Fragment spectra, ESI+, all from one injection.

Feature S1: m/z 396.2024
345.1335 : 5, 252.1068 : 9, 251.1027 : 39, 213.0879 : 7
185.0931 : 10, 167.0705 : 100 = C9H11O3+, 166.0865 : 24 = C9H12NO2+, 140.0713 : 11
137.0602 : 18 = C8H9O2+, 136.0760 : 18, 120.0811 : 21, 86.0967 : 6
84.0810 : 6, 72.0813 : 9
Assignment: Ion formula probably C20H30NO7+. Confidence 0.63. Eluted at 1.9 min.

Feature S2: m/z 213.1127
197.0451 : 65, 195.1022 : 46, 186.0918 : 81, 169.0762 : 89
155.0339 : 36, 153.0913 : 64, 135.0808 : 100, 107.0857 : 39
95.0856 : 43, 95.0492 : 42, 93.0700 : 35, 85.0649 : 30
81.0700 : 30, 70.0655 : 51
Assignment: Losses from the precursor: H2O to 195.1022, C2H4O2 to 153.0913, C5H8O4 to 81.0700. Fragments with one fitting formula: 155.0339 C7H7O4+, 153.0913 C9H13O2+, 135.0808 C9H11O+, 107.0857 C8H11+, 95.0856 C7H11+, 95.0492 C6H7O+, 93.0700 C7H9+, 85.0649 C5H9O+, 81.0700 C6H9+, 70.0655 C4H8N+. Eluted at 2.0 min.

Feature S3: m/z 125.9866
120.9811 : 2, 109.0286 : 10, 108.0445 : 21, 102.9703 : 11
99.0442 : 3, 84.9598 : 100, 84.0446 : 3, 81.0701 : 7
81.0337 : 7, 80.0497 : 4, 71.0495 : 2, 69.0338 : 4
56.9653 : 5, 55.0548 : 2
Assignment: Reads as calcium adduct ion (CaC3H4NO2+). Confidence 0.65. Eluted at 1.9 min.

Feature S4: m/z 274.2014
217.0973 : 45, 215.0813 : 12, 211.1335 : 12 = C12H19O3+, 188.0710 : 46
174.0765 : 13 = C7H12NO4+, 156.0657 : 18, 153.0912 : 26, 146.0603 : 23
144.0811 : 100 = C10H10N+, 132.0811 : 25 = C9H10N+, 128.0709 : 27 = C6H10NO2+, 116.0346 : 8 = C4H6NO3+
99.0441 : 11 = C5H7O2+, 95.0492 : 15 = C6H7O+
Assignment: Ion formula probably C14H28NO4+. This scan alone may not settle the call. Confidence 0.81. Eluted at 2.1 min.

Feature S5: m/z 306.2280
227.1648 : 39 = C13H23O3+, 225.1485 : 48 = C13H21O3+, 209.1539 : 36 = C13H21O2+, 207.1381 : 35 = C13H19O2+
205.0976 : 61, 188.0711 : 100, 127.1121 : 39 = C8H15O+, 116.0710 : 26 = C5H10NO2+
109.1014 : 29 = C8H13+, 95.0492 : 23 = C6H7O+, 86.0966 : 32 = C5H12N+, 84.0810 : 28 = C5H10N+
74.0604 : 51 = C3H8NO+, 70.0655 : 31 = C4H8N+
Assignment: Ion formula probably C15H32NO5+. This scan alone may not settle the call. Confidence 0.74. Eluted at 2.1 min.

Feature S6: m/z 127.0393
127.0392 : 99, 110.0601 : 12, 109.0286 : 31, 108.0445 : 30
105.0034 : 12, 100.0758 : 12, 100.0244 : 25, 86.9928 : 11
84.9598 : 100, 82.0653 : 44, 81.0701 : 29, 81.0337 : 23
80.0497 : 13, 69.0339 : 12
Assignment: Ion formula probably C6H7O3+. This scan alone may not settle the call. Some main peaks are unassigned, so the spectrum may be mixed. Eluted at 1.9 min.

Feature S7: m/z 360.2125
215.1391 : 60 = C10H19N2O3+, 197.1290 : 40 = C10H17N2O2+, 193.0501 : 44 = C10H9O4+, 183.1134 : 22 = C9H15N2O2+
182.1293 : 21 = C9H16N3O+, 167.0817 : 21 = C8H11N2O2+, 132.1024 : 24 = C6H14NO2+, 131.0707 : 22 = C6H11O3+
129.0661 : 21 = C5H9N2O2+, 118.0864 : 56 = C5H12NO2+, 87.0442 : 100 = C4H7O2+, 86.0965 : 81 = C5H12N+
72.0811 : 47 = C4H10N+, 70.0654 : 28 = C4H8N+
Assignment: Ion formula probably C16H30N3O6+. This scan alone may not settle the call. Confidence 0.71. Eluted at 2.0 min.
Possible structures for C16H29N3O6 [M+H]+ (probability): Glu-Ile-Val, CCC(C)C(NC(=O)C(N)CCC(=O)O)C(=O)NC(C(=O)O)C(C)C (0.22) | Glu-Leu-Val, CC(C)CC(NC(=O)C(N)CCC(=O)O)C(=O)NC(C(=O)O)C(C)C (0.05) | something else (0.73)

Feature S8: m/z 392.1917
355.1875 : 3, 186.0846 : 10, 185.0813 : 100 = C9H13O4+, 170.0576 : 2
154.0634 : 2, 153.0549 : 17 = C8H9O3+, 150.0584 : 3, 150.0268 : 2
149.0236 : 18 = C8H5O3+, 129.1026 : 3, 86.0965 : 3, 84.0808 : 2
71.0858 : 3, 70.0654 : 2
Assignment: C17H30NO9+; most likely C17H26O9 as [M+NH4]+. No structure assigned. Confidence 0.82. Eluted at 2.1 min.

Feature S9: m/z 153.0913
153.0914 : 14 = C9H13O2+ precursor, 137.0600 : 10 = C8H9O2+, 135.0808 : 17 = C9H11O+, 131.9746 : 17
130.0173 : 12, 125.0600 : 15 = C7H9O2+, 113.9639 : 100, 111.0806 : 11 = C7H11O+
107.0857 : 19 = C8H11+, 95.0492 : 75 = C6H7O+, 93.0700 : 29 = C7H9+, 81.0701 : 19 = C6H9+
79.0545 : 10 = C6H7+, 72.9374 : 32
Assignment: C9H13O2+; most likely C9H12O2 as [M+H]+. No structure assigned. Confidence 0.78. Eluted at 2.1 min.

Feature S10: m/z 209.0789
209.0789 : 100 = C9H14NaO4+ precursor, 151.1120 : 47, 149.0599 : 30 = C9H9O2+, 136.0397 : 27
133.1015 : 49, 131.0859 : 32, 124.0761 : 36, 123.0806 : 33 = C8H11O+
119.0858 : 58, 109.0649 : 25 = C7H9O+, 107.0856 : 26 = C8H11+, 105.0700 : 35 = C8H9+
99.0441 : 27 = C5H7O2+, 71.0495 : 52 = C4H7O+
Assignment: Ion formula probably C9H14NaO4+. Another ion of the same compound would help confirm this. Confidence 0.69. Eluted at 2.5 min.

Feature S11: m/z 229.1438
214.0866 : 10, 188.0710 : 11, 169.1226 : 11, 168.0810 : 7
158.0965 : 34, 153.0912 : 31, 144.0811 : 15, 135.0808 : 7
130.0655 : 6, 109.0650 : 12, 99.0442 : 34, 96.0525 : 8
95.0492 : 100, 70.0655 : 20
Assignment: Losses from the precursor: C2H4O2 to 169.1226. Fragments with one fitting formula: 169.1226 C10H17O2+, 158.0965 C11H12N+, 153.0912 C9H13O2+, 144.0811 C10H10N+, 130.0655 C9H8N+, 109.0650 C7H9O+, 99.0442 C5H7O2+, 95.0492 C6H7O+, 70.0655 C4H8N+. Eluted at 2.1 min.

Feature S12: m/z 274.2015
274.2025 : 15 = C14H28NO4+ precursor, 216.1596 : 11 = C11H22NO3+, 212.1367 : 9, 211.1332 : 63 = C12H19O3+
169.1225 : 18 = C10H17O2+, 160.0604 : 19 = C6H10NO4+, 154.0945 : 10, 153.0912 : 100
151.1119 : 18, 114.0552 : 12, 109.0650 : 19 = C7H9O+, 99.0441 : 33 = C5H7O2+
95.0492 : 45 = C6H7O+, 86.0965 : 11
Assignment: Ion formula probably C14H28NO4+. Confidence 0.69. Eluted at 2.3 min.

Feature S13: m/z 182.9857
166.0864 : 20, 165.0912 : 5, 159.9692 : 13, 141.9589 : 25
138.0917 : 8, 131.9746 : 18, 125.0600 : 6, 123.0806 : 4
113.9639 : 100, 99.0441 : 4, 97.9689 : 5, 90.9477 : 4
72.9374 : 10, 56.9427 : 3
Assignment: Reads as inorganic or metal-containing ion. Confidence 0.80. Eluted at 2.0 min.

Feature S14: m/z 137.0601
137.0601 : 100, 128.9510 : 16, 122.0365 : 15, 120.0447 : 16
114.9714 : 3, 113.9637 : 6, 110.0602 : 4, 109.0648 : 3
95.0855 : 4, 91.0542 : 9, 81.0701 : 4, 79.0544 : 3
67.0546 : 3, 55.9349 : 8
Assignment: The ion is C8H9O2+. Eluted at 2.2 min.

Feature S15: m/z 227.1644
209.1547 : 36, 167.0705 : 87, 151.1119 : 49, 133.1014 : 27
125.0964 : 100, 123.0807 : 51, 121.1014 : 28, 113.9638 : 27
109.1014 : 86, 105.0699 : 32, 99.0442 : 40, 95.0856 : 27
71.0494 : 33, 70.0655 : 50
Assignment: Losses from the precursor: H2O to 209.1547. Fragments with one fitting formula: 151.1119 C10H15O+, 125.0964 C8H13O+, 123.0807 C8H11O+, 121.1014 C9H13+, 109.1014 C8H13+, 99.0442 C5H7O2+, 95.0856 C7H11+, 71.0494 C4H7O+. Eluted at 1.9 min.

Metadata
Source: Homo sapiens
Mass spectrometer: Q Exactive
Study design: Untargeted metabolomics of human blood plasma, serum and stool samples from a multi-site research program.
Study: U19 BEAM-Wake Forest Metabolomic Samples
